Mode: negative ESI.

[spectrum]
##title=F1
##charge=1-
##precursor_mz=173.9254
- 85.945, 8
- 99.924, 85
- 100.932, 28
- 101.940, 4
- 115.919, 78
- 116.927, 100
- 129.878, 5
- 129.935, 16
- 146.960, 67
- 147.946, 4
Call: Likely inorganic or metal-containing ion. Estimated probability 0.80. Retention time: 205 s. CE 21.5.

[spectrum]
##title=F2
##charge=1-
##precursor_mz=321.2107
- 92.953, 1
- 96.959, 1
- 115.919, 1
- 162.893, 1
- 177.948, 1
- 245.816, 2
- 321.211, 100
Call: Ion formula probably C16H33O4S-. A better scan would help confirm this. Retention time: 205 s. CE 21.5.

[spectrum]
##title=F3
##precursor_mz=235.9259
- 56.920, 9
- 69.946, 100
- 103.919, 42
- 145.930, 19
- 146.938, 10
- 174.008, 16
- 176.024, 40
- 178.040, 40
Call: Likely inorganic or metal-containing ion. Estimated probability 0.65. Retention time: 205 s. CE 21.5.

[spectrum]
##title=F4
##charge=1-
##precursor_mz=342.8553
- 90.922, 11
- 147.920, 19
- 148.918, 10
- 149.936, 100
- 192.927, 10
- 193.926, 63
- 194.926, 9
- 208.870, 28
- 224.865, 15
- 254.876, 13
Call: Likely inorganic or metal-containing ion. Estimated probability 0.80. Retention time: 206 s. CE 21.5.

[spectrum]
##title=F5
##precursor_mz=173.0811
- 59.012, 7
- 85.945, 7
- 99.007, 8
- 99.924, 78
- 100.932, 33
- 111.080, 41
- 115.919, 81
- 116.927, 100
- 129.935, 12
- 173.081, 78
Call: Likely inorganic or metal-containing ion. Estimated probability 0.80. Retention time: 206 s. CE 21.5.

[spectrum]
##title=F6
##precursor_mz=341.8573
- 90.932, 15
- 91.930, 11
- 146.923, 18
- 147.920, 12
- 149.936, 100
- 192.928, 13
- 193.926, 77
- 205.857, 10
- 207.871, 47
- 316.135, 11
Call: Likely inorganic or metal-containing ion. Estimated probability 0.80. Retention time: 206 s. CE 21.5.

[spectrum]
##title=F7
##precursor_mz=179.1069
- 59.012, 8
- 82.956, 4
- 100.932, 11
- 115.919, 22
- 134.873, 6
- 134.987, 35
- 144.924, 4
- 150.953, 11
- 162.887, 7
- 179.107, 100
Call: Likely inorganic or metal-containing ion. Estimated probability 0.80. Retention time: 206 s. CE 21.5.

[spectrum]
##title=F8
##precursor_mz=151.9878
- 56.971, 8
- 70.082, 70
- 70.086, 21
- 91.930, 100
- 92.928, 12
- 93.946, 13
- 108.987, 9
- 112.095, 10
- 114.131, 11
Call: Likely inorganic or metal-containing ion. A better scan would help confirm this. Estimated probability 0.78. Retention time: 206 s. CE 21.5.

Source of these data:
Source: Solanum lycopersicum
MS platform: Thermo Q Exactive Plus Orbitrap
Preparation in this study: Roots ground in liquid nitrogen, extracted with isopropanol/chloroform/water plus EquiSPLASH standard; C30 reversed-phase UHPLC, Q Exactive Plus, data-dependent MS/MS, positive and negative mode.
Sample metadata: material: roots; extract: isopropanol/chloroform/methanol lipid extraction; strain: Moneymaker; treatment: hypoxia (48 h waterlogging); method: C30 reversed phase, negative mode
Dataset: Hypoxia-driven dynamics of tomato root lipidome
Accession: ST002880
